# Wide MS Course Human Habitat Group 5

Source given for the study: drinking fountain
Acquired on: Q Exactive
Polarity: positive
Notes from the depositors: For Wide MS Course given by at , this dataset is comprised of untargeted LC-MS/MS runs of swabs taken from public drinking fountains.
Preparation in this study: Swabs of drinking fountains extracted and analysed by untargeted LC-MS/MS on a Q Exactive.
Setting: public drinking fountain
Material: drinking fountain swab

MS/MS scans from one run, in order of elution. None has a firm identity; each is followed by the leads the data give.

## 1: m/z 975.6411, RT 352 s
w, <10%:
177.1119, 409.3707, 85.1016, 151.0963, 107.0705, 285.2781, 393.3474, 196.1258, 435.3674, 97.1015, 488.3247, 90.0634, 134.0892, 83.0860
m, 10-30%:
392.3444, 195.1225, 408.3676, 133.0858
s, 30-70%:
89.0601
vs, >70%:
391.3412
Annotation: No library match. Formula: undetermined. Low-mass fragments fit 133.0858 C6H13O3+, 89.0601 C4H9O2+. Possible markers: 133.0858 (polyethylene glycol unit), 89.0601 (polyethylene glycol unit).

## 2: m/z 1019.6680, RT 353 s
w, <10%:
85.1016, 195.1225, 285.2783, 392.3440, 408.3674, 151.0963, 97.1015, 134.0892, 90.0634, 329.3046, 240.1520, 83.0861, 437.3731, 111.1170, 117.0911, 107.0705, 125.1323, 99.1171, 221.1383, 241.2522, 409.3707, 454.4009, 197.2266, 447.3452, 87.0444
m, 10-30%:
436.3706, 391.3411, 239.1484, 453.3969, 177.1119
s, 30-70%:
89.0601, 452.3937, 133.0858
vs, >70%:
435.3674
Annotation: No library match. Formula: undetermined. Low-mass fragments fit 133.0858 C6H13O3+, 89.0601 C4H9O2+, 85.1016 C6H13+. Possible markers: 133.0858 (polyethylene glycol unit), 89.0601 (polyethylene glycol unit).

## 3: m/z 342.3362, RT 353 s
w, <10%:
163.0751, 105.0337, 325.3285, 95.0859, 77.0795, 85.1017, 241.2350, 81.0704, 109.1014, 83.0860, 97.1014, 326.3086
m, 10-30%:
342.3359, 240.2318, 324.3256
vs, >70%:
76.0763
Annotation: Tentatively N-(2-hydroxypropyl)octadecanamide, CCCCCCCCCCCCCCCCCC(=O)NCC(C)O or a related isomer (C21H43NO2, [M+H]+). Estimated probability 0.56.
Structure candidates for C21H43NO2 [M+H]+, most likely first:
- N-(2-hydroxypropyl)octadecanamide, CCCCCCCCCCCCCCCCCC(=O)NCC(C)O, p=56%
- none of these, p=44%
Fragment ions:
- 76.0763: C3H10NO+
- 240.2318: C15H30NO+ loss of C6H14O
- 324.3256: C21H42NO+ loss of H2O
- 342.3359: C21H44NO2+ precursor

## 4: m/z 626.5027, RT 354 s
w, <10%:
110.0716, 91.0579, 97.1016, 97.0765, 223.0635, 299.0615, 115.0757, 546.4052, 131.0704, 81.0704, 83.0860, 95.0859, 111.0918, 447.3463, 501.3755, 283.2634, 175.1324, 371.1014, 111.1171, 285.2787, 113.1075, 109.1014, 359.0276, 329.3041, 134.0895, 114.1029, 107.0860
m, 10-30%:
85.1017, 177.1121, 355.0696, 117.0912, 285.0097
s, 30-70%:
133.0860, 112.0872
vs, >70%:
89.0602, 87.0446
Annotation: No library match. Formula: undetermined. Low-mass fragments fit 133.0860 C6H13O3+, 131.0704 C6H11O3+, 117.0912 C6H13O2+, 115.0757 C6H11O2+, 113.1075 C6H13N2+, 111.1171 C8H15+, 111.0918 C6H11N2+, 109.1014 C8H13+, 97.1016 C7H13+, 97.0765 C5H9N2+, 95.0859 C7H11+, 89.0602 C4H9O2+, 87.0446 C4H7O2+, 85.1017 C6H13+, 83.0860 C6H11+, 81.0704 C6H9+. Possible markers: 133.0860 (polyethylene glycol unit), 89.0602 (polyethylene glycol unit).

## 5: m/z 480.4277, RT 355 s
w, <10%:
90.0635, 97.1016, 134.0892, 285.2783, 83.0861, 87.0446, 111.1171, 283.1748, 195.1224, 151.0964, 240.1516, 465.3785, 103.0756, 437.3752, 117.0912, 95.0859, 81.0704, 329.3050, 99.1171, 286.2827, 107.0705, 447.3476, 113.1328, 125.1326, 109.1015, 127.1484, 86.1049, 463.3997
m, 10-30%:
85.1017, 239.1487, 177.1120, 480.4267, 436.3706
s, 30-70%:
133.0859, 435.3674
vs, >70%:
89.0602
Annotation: Tentatively 2-[2-[2-[2-(2-hexadecoxyethoxy)ethoxy]ethoxy]ethoxy]ethanol, CCCCCCCCCCCCCCCCOCCOCCOCCOCCOCCO or a related isomer (C26H54O6, [M+NH4]+). Estimated probability 0.58.
Structure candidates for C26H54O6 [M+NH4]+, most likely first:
- 2-[2-[2-[2-(2-hexadecoxyethoxy)ethoxy]ethoxy]ethoxy]ethanol, CCCCCCCCCCCCCCCCOCCOCCOCCOCCOCCO, p=58%
- none of these, p=42%
Fragment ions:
- 83.0861: C6H11+
- 85.1017: C6H13+
- 87.0446: C4H7O2+
- 97.1016: C7H13+
- 111.1171: C8H15+
- 239.1487: C10H23O6+
- 435.3674: C24H51O6+ loss of C2H7N
- 480.4267: C26H58NO6+ precursor

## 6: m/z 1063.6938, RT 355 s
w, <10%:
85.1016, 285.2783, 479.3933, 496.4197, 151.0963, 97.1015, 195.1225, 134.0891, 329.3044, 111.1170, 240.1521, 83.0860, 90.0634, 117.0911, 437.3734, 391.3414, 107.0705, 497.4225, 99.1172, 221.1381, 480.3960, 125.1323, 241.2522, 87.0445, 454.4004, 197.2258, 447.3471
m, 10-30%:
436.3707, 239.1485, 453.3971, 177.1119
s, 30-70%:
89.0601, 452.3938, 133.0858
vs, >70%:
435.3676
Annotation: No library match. Formula: undetermined. Low-mass fragments fit 133.0858 C6H13O3+, 89.0601 C4H9O2+, 85.1016 C6H13+. Possible markers: 133.0858 (polyethylene glycol unit), 89.0601 (polyethylene glycol unit).

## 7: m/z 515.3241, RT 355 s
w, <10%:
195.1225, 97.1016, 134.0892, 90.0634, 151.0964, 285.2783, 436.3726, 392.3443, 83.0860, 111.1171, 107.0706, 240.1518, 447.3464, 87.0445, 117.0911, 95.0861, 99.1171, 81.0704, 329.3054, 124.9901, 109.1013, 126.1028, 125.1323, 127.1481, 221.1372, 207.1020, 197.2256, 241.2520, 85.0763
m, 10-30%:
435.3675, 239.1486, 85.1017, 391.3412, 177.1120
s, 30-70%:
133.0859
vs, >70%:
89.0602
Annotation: Tentatively CCCCCCCCCCCCCCOCCOCCOCCOCCOCCOS(=O)(=O)O or a related isomer (C24H50O9S, [M+H]+). Estimated probability 0.63.
Structure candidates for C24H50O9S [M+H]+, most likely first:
- CCCCCCCCCCCCCCOCCOCCOCCOCCOCCOS(=O)(=O)O, p=63%
- none of these, p=37%
Fragment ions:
- 85.1017: C6H13+
- 89.0602: C4H9O2+
- 97.1016: C7H13+
- 133.0859: C6H13O3+
- 151.0964: C6H15O4+
- 177.1120: C8H17O4+
- 195.1225: C8H19O5+
- 239.1486: C10H23O6+
- 285.2783: C18H37O2+
- 391.3412: C22H47O5+ loss of C2H4O4S
- 435.3675: C24H51O6+ loss of SO3

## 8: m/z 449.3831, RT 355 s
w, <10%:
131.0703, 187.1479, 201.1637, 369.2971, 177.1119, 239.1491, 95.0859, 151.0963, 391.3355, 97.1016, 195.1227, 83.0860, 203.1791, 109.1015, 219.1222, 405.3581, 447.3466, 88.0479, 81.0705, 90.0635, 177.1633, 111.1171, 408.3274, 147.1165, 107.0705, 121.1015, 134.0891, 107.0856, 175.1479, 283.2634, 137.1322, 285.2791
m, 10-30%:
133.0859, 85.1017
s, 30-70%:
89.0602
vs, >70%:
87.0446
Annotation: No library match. Tentative formulas, best first: C25H53O6+, score 0.67. If right, neutral C25H52O6, [M+H]+. Under C25H53O6+: assigned ions: 239.1491 C10H23O6+, 201.1637 C15H21+, 195.1227 C8H19O5+, 187.1479 C14H19+, 151.0963 C6H15O4+, 131.0703 C6H11O3+, 97.1016 C7H13+, 95.0859 C7H11+, 87.0446 C4H7O2+, 85.1017 C6H13+, 83.0860 C6H11+.

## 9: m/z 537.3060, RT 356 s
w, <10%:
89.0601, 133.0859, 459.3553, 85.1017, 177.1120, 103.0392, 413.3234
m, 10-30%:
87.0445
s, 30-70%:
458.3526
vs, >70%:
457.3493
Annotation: [M+Na]+ of C24H50O9S; probably CCCCCCCCCCCCCCOCCOCCOCCOCCOCCOS(=O)(=O)O or a near isomer. Estimated probability 0.72.
Structure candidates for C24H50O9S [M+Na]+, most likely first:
- CCCCCCCCCCCCCCOCCOCCOCCOCCOCCOS(=O)(=O)O, p=72%
- none of these, p=28%
Fragment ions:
- 87.0445: C4H7O2+
- 89.0601: C4H9O2+
- 133.0859: C6H13O3+
- 457.3493: C24H50NaO6+ loss of SO3

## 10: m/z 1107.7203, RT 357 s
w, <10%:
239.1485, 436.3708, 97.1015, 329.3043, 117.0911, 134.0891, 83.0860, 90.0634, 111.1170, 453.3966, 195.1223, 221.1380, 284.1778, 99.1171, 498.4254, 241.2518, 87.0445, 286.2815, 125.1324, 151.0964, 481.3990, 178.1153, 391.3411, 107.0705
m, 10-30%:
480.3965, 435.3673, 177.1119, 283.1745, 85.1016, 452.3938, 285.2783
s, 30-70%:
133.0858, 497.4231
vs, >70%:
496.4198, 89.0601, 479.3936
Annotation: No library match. Formula: undetermined. Low-mass fragments fit 133.0858 C6H13O3+, 89.0601 C4H9O2+, 85.1016 C6H13+. Possible markers: 133.0858 (polyethylene glycol unit), 89.0601 (polyethylene glycol unit).

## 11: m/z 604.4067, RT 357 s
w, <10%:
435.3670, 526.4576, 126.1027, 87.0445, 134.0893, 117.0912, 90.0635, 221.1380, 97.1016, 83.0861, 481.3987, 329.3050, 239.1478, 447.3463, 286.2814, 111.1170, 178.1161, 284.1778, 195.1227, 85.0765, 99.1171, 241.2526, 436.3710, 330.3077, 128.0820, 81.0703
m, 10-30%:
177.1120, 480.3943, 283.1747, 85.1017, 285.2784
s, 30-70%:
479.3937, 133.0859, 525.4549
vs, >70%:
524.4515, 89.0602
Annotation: Best ion formula, uncertain: C31H58NO10+. This scan alone may not settle the call. Estimated probability 0.80.
Fragment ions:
- 83.0861: C6H11+
- 85.1017: C6H13+
- 87.0445: C4H7O2+
- 89.0602: C4H9O2+
- 97.1016: C7H13+
- 117.0912: C6H13O2+
- 133.0859: C6H13O3+
- 177.1120: C8H17O4+
- 221.1380: C10H21O5+
- 283.1747: C12H27O7+
- 285.2784: C18H37O2+
- 435.3670: C24H51O6+ loss of C7H7NO4
- 479.3937: C26H55O7+ loss of C5H3NO3

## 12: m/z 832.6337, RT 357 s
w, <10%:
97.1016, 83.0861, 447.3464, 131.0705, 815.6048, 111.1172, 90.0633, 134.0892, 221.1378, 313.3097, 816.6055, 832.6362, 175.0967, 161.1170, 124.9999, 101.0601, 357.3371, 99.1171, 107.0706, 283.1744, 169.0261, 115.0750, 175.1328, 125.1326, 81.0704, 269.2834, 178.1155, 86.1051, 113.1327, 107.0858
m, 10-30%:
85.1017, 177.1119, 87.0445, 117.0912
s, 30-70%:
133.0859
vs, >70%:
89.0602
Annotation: Tentatively CCCCCCCCCCCCCCCCOCCOCCOCCOCCOCCOCCOCCOCCOCCOCCOCCOCCOCCO or a related isomer (C42H86O14, [M+NH4]+). Likely class: Organooxygen compounds. Estimated probability 0.52.
Fragment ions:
- 83.0861: C6H11+
- 85.1017: C6H13+
- 87.0445: C4H7O2+
- 89.0602: C4H9O2+
- 97.1016: C7H13+
- 117.0912: C6H13O2+
- 131.0705: C6H11O3+
- 133.0859: C6H13O3+
- 177.1119: C8H17O4+
- 447.3464: C28H47O4+
- 832.6362: C42H90NO14+ precursor

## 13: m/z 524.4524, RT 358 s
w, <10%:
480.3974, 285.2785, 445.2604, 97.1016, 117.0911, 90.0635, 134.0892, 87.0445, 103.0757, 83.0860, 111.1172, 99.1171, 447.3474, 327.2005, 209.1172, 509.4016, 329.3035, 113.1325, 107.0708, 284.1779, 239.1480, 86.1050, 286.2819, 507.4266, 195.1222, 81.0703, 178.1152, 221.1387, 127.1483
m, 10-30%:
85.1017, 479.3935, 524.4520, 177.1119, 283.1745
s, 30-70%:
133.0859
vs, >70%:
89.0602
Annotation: Tentatively CCCCCCCCCCCCCCCCOCCOCCOCCOCCOCCOCCO or a related isomer (C28H58O7, [M+NH4]+). Likely class: Organooxygen compounds. Estimated probability 0.52.
Structure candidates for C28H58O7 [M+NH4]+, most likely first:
- CCCCCCCCCCCCCCCCOCCOCCOCCOCCOCCOCCO, p=36%
- none of these, p=64%
Fragment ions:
- 83.0860: C6H11+
- 85.1017: C6H13+
- 87.0445: C4H7O2+
- 97.1016: C7H13+
- 103.0757: C5H11O2+
- 117.0911: C6H13O2+
- 283.1745: C12H27O7+
- 285.2785: C18H37O2+
- 479.3935: C26H55O7+ loss of C2H7N
- 524.4520: C28H62NO7+ precursor

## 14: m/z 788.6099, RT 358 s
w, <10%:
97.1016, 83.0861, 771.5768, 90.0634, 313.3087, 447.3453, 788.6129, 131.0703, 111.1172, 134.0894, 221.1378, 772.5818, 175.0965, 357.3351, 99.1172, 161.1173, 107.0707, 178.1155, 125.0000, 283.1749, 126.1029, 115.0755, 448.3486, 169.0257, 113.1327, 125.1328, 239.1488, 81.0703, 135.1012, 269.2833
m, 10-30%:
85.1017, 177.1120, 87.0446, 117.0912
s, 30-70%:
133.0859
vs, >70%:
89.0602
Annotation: Tentatively CCCCCCCCCCCCCCCCOCCOCCOCCOCCOCCOCCOCCOCCOCCOCCOCCOCCO or a related isomer (C40H82O13, [M+NH4]+). Estimated probability 0.52.
Structure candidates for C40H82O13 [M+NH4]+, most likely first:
- CCCCCCCCCCCCCCCCOCCOCCOCCOCCOCCOCCOCCOCCOCCOCCOCCOCCO, p=38%
- CCCCCCCCC(CCCCCC)COCCOCCOCCOCCOCCOCCOCCOCCOCCOCCOCCOCCO, p=5%
- CCCCCCCCCCCCC(CC)COCCOCCOCCOCCOCCOCCOCCOCCOCCOCCOCCOCCO, p=4%
- none of these, p=53%
Fragment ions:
- 83.0861: C6H11+
- 85.1017: C6H13+
- 87.0446: C4H7O2+
- 89.0602: C4H9O2+
- 97.1016: C7H13+
- 117.0912: C6H13O2+
- 133.0859: C6H13O3+
- 177.1120: C8H17O4+
- 788.6129: C40H86NO13+ precursor

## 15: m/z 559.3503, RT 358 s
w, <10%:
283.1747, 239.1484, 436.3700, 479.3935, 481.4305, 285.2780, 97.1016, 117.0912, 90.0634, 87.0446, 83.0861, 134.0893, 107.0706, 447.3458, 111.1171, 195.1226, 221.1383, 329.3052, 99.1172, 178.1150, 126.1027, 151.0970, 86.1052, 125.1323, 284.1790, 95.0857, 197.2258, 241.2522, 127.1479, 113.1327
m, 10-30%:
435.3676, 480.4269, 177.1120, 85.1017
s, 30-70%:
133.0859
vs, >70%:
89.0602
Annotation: Likely formula C26H54O10S ([M+H]+, ion C26H55O10S+). Likely class: Organic sulfuric acids and derivatives. Estimated probability 0.85.
Structure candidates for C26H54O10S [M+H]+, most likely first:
- CCCCCCCCCCCCCCOCCOCCOCCOCCOCCOCCOS(=O)(=O)O, p=52%
- none of these, p=48%
Fragment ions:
- 85.1017: C6H13+
- 89.0602: C4H9O2+
- 97.1016: C7H13+
- 117.0912: C6H13O2+
- 133.0859: C6H13O3+
- 177.1120: C8H17O4+
- 239.1484: C10H23O6+
- 283.1747: C12H27O7+
- 285.2780: C18H37O2+
- 435.3676: C24H51O6+ loss of C2H4O4S
- 479.3935: C26H55O7+ loss of SO3

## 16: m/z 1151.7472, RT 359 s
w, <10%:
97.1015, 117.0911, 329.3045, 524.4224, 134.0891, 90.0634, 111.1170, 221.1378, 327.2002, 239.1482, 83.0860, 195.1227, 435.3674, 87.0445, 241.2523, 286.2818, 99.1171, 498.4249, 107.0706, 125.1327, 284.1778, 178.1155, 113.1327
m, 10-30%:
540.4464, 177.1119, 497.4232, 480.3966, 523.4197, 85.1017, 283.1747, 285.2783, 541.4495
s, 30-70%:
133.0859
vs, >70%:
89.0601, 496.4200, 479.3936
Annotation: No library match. Formula: undetermined. Low-mass fragments fit 133.0859 C6H13O3+, 97.1015 C7H13+, 89.0601 C4H9O2+, 85.1017 C6H13+. Possible markers: 133.0859 (polyethylene glycol unit), 89.0601 (polyethylene glycol unit).
